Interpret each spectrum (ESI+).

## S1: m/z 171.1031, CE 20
123.081 95 C8H11O+
114.092 50
109.065 31 C7H9O+
107.087 32 C8H11+
105.070 33 C8H9+
97.065 42 C6H9O+
95.086 100 C7H11+
81.070 67 C6H9+
79.054 56 C6H7+
67.055 39 C5H7+
Annotation: Ion C9H15O3+, likely [M+H]+ of C9H14O3; structure open. Elutes at 189 s.

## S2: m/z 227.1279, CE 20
227.128 18 precursor
151.074 25 C9H11O2+
141.090 16 C8H13O2+
123.080 100 C8H11O+
114.092 19
105.070 29 C8H9+
95.086 76 C7H11+
81.070 52 C6H9+
79.054 26 C6H7+
67.054 16 C5H7+
Annotation: Ion C12H19O4+, likely [M+H]+ of C12H18O4; structure open. Elutes at 188 s.

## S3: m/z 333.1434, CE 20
333.145 57 precursor
331.129 24
315.134 21 C17H19N2O4+
314.124 24
313.116 63
301.118 25 C16H17N2O4+
283.107 17 C16H15N2O3+
267.112 25 C16H15N2O2+
255.111 27 C15H15N2O2+
213.101 33 C13H13N2O+
187.096 20
186.091 100 C12H12NO+
101.024 29 C4H5O3+
Annotation: Ion C17H21N2O5+, likely [M+H]+ of C17H20N2O5; structure open. This scan alone may not settle the call. Elutes at 182 s.

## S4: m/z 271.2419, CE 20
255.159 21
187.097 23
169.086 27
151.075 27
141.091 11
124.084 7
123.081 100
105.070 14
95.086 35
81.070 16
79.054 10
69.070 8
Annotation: Ion formula probably C20H31+. This ion alone may not settle the call. Much of the strong signal is not assigned to this ion. The spectrum may be mixed. Elutes at 184 s.

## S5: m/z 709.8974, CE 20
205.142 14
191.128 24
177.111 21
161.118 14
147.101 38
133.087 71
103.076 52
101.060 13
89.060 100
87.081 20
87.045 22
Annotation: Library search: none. No formula scored well. Fragments with one fitting formula: 89.060 C4H9O2+, 87.045 C4H7O2+. The spectrum may be mixed. Elutes at 184 s.

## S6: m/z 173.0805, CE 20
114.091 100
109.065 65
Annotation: Composition C8H13O4+; not identified further. This scan alone may not settle the call. Much of the strong signal is not assigned to this ion. Elutes at 179 s.

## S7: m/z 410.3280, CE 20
358.282 37
357.279 100 C24H37O2+
Annotation: Ion C24H44NO4+, likely [M+NH4]+ of C24H40O4; structure open. Likely class: Steroids and steroid derivatives. This scan alone may not settle the call. Elutes at 189 s.
Candidates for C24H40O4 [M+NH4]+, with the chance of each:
  25% ChenoDeoxyCholic acid, CC(CCC(=O)O)C1CCC2C3C(O)CC4CC(O)CCC4(C)C3CCC12C
  75% not listed

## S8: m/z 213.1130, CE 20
196.128 5
195.122 36
151.096 5
134.089 4
133.086 37 C6H13O3+
107.071 8 C4H11O3+
90.063 6
89.060 100 C4H9O2+
Annotation: Ion formula probably C11H17O4+. This ion alone may not settle the call. Elutes at 183 s.

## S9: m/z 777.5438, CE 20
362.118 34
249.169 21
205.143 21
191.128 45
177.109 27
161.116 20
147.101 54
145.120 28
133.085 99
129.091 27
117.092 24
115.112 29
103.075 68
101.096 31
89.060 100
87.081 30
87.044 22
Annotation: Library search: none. No formula scored well. Fragments with one fitting formula: 89.060 C4H9O2+, 87.044 C4H7O2+. The spectrum may be mixed. Elutes at 183 s.

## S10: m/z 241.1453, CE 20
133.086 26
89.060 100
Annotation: Ion C10H23O6+, likely [M+H]+ of C10H22O6; structure open. The selected precursor is its M+2 isotope peak. Elutes at 177 s.

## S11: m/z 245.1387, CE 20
227.128 20 C12H19O4+
213.113 11 C11H17O4+
195.101 11 C11H15O3+
187.097 12 C9H15O4+
177.091 18 C11H13O2+
169.086 21 C9H13O3+
159.065 20 C7H11O4+
152.078 8
151.075 31 C9H11O2+
149.095 4 C10H13O+
141.091 14 C8H13O2+
141.055 20 C7H9O3+
131.086 6 C10H11+
124.084 9
123.081 100 C8H11O+
123.043 9 C7H7O2+
113.060 25 C6H9O2+
107.086 5 C8H11+
105.070 16 C8H9+
101.024 5 C4H5O3+
96.089 5
95.086 54 C7H11+
95.050 14 C6H7O+
81.070 36 C6H9+
79.055 19 C6H7+
71.050 14 C4H7O+
69.070 8 C5H9+
67.055 8 C5H7+
Annotation: Ion C12H21O5+, likely [M+H]+ of C12H20O5; structure open. Elutes at 188 s.

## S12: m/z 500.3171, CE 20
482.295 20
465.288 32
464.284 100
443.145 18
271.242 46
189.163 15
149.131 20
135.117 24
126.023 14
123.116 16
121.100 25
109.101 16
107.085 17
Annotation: Ion formula probably C26H46NO8+. This scan alone may not settle the call. Elutes at 181 s.

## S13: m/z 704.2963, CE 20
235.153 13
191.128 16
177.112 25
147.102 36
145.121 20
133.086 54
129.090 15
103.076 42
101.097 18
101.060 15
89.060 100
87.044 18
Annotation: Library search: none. Tentative formulas, best first: C28H50NO19+, score 0.18. Fragments with one fitting formula: 89.060 C4H9O2+, 87.044 C4H7O2+. The spectrum may be mixed. Elutes at 187 s.

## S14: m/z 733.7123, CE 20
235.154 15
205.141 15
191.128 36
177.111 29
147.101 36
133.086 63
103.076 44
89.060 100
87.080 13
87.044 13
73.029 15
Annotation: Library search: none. No formula scored well. Fragments with one fitting formula: 89.060 C4H9O2+, 87.044 C4H7O2+, 73.029 C3H5O2+. The spectrum may be mixed. Elutes at 187 s.

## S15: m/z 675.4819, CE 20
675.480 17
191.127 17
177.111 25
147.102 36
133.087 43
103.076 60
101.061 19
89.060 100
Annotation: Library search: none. Tentative formulas, best first: C40H67O8+, score 0.25. Fragments with one fitting formula: 89.060 C4H9O2+. The spectrum may be mixed. Elutes at 187 s.

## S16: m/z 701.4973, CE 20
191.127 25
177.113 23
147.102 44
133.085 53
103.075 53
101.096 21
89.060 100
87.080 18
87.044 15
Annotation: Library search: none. No formula scored well. Fragments with one fitting formula: 89.060 C4H9O2+, 87.044 C4H7O2+. The spectrum may be mixed. Elutes at 189 s.

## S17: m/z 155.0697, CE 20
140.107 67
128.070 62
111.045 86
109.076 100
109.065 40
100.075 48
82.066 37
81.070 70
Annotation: Composition C8H11O3+; not identified further. This scan alone may not settle the call. Much of the strong signal is not assigned to this ion. Elutes at 180 s.

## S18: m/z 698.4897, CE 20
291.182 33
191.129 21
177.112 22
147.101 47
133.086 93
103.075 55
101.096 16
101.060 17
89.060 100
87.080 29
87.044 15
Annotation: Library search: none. No formula scored well. Fragments with one fitting formula: 89.060 C4H9O2+, 87.044 C4H7O2+. The spectrum may be mixed. Elutes at 178 s.

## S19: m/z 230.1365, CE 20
212.128 70 C11H18NO3+
123.080 96 C8H11O+
95.086 100 C7H11+
Annotation: Ion formula probably C11H20NO4+. Elutes at 181 s.

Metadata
Organism: Homo sapiens
Instrument: Bruker Impact II QqTOF
Method: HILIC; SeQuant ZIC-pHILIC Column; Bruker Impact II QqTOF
Material: serum
Clinical group: compensated NAFLD-related cirrhosis
Sample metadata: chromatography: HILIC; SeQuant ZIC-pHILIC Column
Study: Cirrhosis-related metabolomics study
